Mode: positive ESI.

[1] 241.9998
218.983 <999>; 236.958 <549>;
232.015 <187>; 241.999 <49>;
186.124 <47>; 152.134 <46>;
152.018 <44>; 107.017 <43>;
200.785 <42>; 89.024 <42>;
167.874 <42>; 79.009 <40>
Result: Likely inorganic or metal-containing ion. Observed at 0.6 min.

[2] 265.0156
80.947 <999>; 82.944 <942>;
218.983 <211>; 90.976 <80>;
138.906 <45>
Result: Likely inorganic or metal-containing ion. Observed at 0.6 min.

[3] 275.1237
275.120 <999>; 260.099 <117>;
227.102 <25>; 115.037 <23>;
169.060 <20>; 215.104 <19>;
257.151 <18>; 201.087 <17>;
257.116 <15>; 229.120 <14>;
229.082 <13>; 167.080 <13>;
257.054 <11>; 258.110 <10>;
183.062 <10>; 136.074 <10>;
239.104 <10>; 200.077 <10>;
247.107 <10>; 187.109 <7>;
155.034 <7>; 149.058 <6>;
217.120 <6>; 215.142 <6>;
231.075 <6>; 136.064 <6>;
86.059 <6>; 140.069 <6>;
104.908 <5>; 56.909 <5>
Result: Small ions: 169.060 C7H9N2O3+, 167.080 C8H11N2O2+. Observed at 0.9 min.

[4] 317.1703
245.112 <999> = C10H17N2O5+; 317.171 <116> = precursor
Result: Likely formula C14H24N2O6 ([M+H]+, ion C14H25N2O6+). Likely class: Carboxylic acids and derivatives. Observed at 1.2 min.

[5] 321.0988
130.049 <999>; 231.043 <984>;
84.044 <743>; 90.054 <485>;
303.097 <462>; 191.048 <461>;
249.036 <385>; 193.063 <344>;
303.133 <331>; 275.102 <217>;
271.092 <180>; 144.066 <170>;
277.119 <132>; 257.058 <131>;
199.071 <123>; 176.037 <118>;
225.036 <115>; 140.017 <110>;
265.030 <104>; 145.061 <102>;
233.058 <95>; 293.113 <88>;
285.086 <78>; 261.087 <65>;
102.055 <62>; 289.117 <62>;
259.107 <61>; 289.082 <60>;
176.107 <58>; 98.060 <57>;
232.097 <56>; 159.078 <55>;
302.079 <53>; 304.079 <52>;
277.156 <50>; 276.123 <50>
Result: Small ions: 130.049 C5H8NO3+, 102.055 C4H8NO2+, 98.060 C5H8NO+, 90.054 C3H8NO2+, 84.044 C4H6NO+. Often a marker: 84.044 (glutamate or glutamine fragment); isomers are possible. Observed at 1.8 min.

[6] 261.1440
132.101 <999> = C6H14NO2+; 86.096 <592> = C5H12N+;
198.111 <323> = C10H16NO3+; 244.116 <285> = C11H18NO5+;
130.049 <233> = C5H8NO3+; 243.114 <135>;
243.076 <131>; 84.044 <128> = C4H6NO+;
233.095 <86>; 215.103 <62>;
233.129 <57>; 218.117 <48>;
187.074 <46>; 243.135 <45>;
173.095 <42>
Result: Tentatively gamma-Glutamylleucine, CC(C)CC(NC(=O)CCC(N)C(=O)O)C(=O)O or a related isomer (C11H20N2O5, [M+H]+). Likely class: Carboxylic acids and derivatives. Observed at 2.3 min.
Candidates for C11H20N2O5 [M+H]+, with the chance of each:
  0.54 gamma-Glutamylleucine, CC(C)CC(NC(=O)CCC(N)C(=O)O)C(=O)O
  0.15 gamma-Glu-Ile, CCC(C)C(NC(=O)CCC(N)C(=O)O)C(=O)O
  0.08 2-[[(4S)-4-amino-4-carboxybutanoyl]amino]hexanoic acid, CCCCC(NC(=O)CCC(N)C(=O)O)C(=O)O
  0.23 something else

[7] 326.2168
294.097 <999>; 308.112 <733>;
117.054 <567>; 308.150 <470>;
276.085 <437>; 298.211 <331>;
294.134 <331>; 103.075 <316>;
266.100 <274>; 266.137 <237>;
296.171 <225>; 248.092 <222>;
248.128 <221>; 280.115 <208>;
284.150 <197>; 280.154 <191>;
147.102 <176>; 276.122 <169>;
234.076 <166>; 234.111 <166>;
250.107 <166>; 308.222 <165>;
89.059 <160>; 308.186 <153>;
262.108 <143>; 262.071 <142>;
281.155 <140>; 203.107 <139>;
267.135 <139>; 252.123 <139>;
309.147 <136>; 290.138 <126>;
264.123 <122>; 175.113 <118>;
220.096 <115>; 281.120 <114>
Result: Ion formula C14H32NO7+; adduct and structure open. This scan alone may not settle the call. Observed at 3.9 min.

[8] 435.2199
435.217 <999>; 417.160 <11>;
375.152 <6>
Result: Ion formula C18H36NaO10+; adduct and structure open. This ion alone may not settle the call. Observed at 4.2 min.

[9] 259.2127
259.212 <999> = precursor; 168.138 <917> = C10H18NO+;
114.066 <667> = C4H8N3O+; 200.164 <469> = C11H22NO2+;
210.160 <416> = C11H20N3O+; 60.055 <185>;
242.186 <137> = C12H24N3O2+; 169.141 <54>;
114.127 <37> = C7H16N+
Result: Likely formula C12H26N4O2 ([M+H]+, ion C12H27N4O2+). Likely class: Carboxylic acids and derivatives. Observed at 4.4 min.

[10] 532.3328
101.059 <999> = C5H9O2+; 89.059 <615> = C4H9O2+;
133.086 <605> = C6H13O3+; 113.059 <128> = C6H9O2+;
177.112 <125> = C8H17O4+; 87.043 <111> = C4H7O2+;
514.249 <100>; 347.157 <80>;
117.054 <69> = C5H9O3+; 131.070 <69> = C6H11O3+;
514.190 <58>; 500.185 <51>;
103.039 <47> = C4H7O3+; 86.096 <43>;
404.276 <42>
Result: Tentatively CCOC(=O)CCOCCOCCOCCOCCOCCOCCOCCOCCOCCO (C23H46O12, [M+NH4]+). Observed at 5.0 min.
Candidates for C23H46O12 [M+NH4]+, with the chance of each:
  0.62 CCOC(=O)CCOCCOCCOCCOCCOCCOCCOCCOCCOCCO
  0.03 OCCOCCOCCOCCOCCOCCOCCOCCOCCOCCOCC1CO1
  0.35 something else

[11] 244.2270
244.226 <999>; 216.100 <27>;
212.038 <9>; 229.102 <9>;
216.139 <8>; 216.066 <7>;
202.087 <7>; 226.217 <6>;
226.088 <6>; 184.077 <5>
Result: Ion formula C14H30NO2+; adduct and structure open. This scan alone may not settle the call. Observed at 5.0 min.

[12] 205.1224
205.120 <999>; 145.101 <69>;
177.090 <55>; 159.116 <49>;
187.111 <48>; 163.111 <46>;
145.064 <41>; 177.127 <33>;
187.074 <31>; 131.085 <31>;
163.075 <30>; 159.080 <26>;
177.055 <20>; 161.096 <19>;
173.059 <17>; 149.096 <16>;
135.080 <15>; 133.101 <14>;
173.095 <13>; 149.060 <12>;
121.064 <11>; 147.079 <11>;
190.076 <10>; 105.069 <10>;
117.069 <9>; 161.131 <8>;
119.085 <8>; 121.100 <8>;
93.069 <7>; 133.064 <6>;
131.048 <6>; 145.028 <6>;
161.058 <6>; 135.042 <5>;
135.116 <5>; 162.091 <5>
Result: Neutral losses: H2O to 187.111, C2H4 to 177.090, CH2O2 to 159.116, C2H4O2 to 145.101. Formula candidates: C13H17O2+ (score 0.94, explains 75%). If C13H17O2+: assigned ions: 187.111 C13H15O+, 177.127 C12H17O+, 177.090 C11H13O2+, 173.095 C12H13O+, 163.111 C11H15O+, 163.075 C10H11O2+, 161.131 C12H17+, 161.096 C11H13O+, 161.058 C10H9O2+, 159.116 C12H15+, 159.080 C11H11O+, 149.096 C10H13O+, 149.060 C9H9O2+, 147.079 C10H11O+, 145.101 C11H13+, 145.064 C10H9O+, 135.116 C10H15+, 135.080 C9H11O+, 133.101 C10H13+, 133.064 C9H9O+, 131.085 C10H11+, 131.048 C9H7O+, 121.100 C9H13+, 121.064 C8H9O+, 119.085 C9H11+, 117.069 C9H9+, 105.069 C8H9+, 93.069 C7H9+. Observed at 5.3 min.

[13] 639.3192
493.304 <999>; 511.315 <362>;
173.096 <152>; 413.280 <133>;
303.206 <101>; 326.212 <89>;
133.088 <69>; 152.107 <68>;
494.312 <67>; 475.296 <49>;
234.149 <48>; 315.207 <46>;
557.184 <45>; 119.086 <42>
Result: Ion formula C27H52NaO15+; adduct and structure open. This ion alone may not settle the call. Observed at 5.6 min.

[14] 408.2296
408.229 <999> = precursor; 99.044 <139> = C5H7O2+;
390.151 <49>; 376.136 <38>;
348.144 <34>; 376.179 <32> = C22H29ClO3+•;
330.136 <19> = C20H23ClO2+•; 390.192 <19>;
316.118 <17>; 330.173 <16> = C21H27ClO+•;
334.165 <16>; 349.164 <15>;
348.182 <14>; 390.224 <13>;
358.165 <13>; 288.124 <12>;
345.169 <12>; 334.129 <12>;
119.085 <12> = C9H11+; 344.152 <12>;
316.156 <11>; 362.159 <11>;
362.197 <11>; 196.133 <11> = C11H18NO2+;
208.134 <11>; 308.177 <11>;
376.248 <10>; 302.143 <10>;
358.130 <10>; 363.179 <9>;
372.217 <9>; 364.179 <9>;
284.133 <9>; 236.165 <9>;
306.135 <9>; 372.182 <9>
Result: Ion formula probably C23H35ClNO3+. This ion alone may not settle the call. Observed at 5.8 min.

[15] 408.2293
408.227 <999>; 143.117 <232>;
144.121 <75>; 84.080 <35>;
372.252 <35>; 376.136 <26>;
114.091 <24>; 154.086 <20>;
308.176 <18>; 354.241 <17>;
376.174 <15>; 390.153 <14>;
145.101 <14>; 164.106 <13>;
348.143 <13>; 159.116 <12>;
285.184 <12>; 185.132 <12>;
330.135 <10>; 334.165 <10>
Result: Neutral losses: HCl to 372.252. Small ions: 164.106 C10H14NO+, 159.116 C12H15+, 154.086 C8H12NO2+, 143.117 C7H15N2O+, 114.091 C6H12NO+, 84.080 C5H10N+. Often a marker: 84.080 (lysine or pipecolate immonium); isomers are possible. Observed at 6.2 min.

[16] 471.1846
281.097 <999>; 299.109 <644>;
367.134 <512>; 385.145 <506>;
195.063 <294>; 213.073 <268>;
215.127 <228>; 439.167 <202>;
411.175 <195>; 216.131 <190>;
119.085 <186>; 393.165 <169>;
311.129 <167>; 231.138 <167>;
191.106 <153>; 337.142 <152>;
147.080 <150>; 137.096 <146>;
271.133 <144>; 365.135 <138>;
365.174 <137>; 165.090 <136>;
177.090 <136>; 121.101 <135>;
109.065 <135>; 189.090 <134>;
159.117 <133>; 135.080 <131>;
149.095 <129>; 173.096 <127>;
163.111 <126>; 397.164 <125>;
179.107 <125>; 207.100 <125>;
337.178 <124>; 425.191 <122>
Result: Small ions: 165.090 C10H13O2+, 163.111 C11H15O+, 149.095 C10H13O+, 137.096 C9H13O+, 121.101 C9H13+, 119.085 C9H11+. Observed at 6.3 min.

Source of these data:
Source given for the study: environmental samples
MS platform: LTQ Orbitrap Elite
Study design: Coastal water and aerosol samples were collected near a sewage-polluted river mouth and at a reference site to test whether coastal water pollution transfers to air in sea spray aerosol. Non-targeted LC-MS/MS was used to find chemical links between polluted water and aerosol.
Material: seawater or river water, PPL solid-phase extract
Data set: IB2020 Ocean-Air transport Non-targted MS/MS pos/neg mode (Full Dataset)
Keywords: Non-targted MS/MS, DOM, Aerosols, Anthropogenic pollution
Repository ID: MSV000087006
